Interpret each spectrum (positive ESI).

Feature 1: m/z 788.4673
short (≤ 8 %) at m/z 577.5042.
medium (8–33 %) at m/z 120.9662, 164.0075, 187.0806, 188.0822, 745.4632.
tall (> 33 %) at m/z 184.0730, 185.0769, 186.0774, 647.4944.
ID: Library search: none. Formula: undetermined. Losses from the precursor: HNCO to 745.4632. Elutes at 8.6 min. Energy setting: 25.

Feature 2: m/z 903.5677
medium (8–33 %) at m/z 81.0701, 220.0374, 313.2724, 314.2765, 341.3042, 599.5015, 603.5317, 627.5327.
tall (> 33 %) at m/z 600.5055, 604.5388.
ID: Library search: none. Formula: undetermined. Low-mass fragments fit 81.0701 C6H9+. Elutes at 8.6 min. Energy setting: 25.

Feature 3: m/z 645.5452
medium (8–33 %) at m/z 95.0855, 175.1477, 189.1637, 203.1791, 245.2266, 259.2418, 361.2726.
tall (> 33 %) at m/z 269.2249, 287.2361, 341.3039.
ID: Ion formula C41H73O5+; adduct and structure open. Elutes at 8.7 min. Energy setting: 25.
Assigned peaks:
  95.0855: C7H11+
  175.1477: C13H19+
  189.1637: C14H21+
  203.1791: C15H23+
  245.2266: C18H29+
  259.2418: C19H31+
  287.2361: C20H31O+
  361.2726: C23H37O3+

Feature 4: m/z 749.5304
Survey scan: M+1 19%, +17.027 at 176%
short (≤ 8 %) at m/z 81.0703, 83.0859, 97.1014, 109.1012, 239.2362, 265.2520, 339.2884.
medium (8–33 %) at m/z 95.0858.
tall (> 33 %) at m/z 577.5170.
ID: Ion formula C40H78O10P+; adduct and structure open. Elutes at 8.7 min. Energy setting: 25.

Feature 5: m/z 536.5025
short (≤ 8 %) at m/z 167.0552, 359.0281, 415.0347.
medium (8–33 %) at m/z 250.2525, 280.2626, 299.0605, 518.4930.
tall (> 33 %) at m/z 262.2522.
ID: Tentatively the lipid Cer 34:2;O2 (C34H65NO3, [M+H]+). Another ion of the same compound would help confirm this. Elutes at 8.8 min. Energy setting: 25.
Assigned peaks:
  250.2525: C17H32N+
  262.2522: C18H32N+
  280.2626: C18H34NO+
  518.4930: C34H64NO2+

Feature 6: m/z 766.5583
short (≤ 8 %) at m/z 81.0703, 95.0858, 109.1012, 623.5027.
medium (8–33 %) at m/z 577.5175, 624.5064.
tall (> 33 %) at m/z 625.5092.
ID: Best ion formula, uncertain: C40H81NO10P+. The spectrum may be mixed. Elutes at 8.8 min. Energy setting: 25.

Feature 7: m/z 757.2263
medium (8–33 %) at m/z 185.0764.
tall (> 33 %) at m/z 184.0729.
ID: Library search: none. Tentative formulas, best first: C36H41N2O14S+ (77% of fragment height). Elutes at 8.9 min. Energy setting: 25.

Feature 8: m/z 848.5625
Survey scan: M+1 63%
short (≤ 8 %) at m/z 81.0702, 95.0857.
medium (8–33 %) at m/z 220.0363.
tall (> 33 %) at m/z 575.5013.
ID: Ion formula C44H83NO12P+; adduct and structure open. Elutes at 8.9 min. Energy setting: 25.

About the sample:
Source: Mus musculus
Mass spectrometer: Thermo Q Exactive Plus Orbitrap
Material: liver
Treatment: 24 h fasting, no NAC
Genotype: wild type
Method: positive mode, reversed phase C18
Run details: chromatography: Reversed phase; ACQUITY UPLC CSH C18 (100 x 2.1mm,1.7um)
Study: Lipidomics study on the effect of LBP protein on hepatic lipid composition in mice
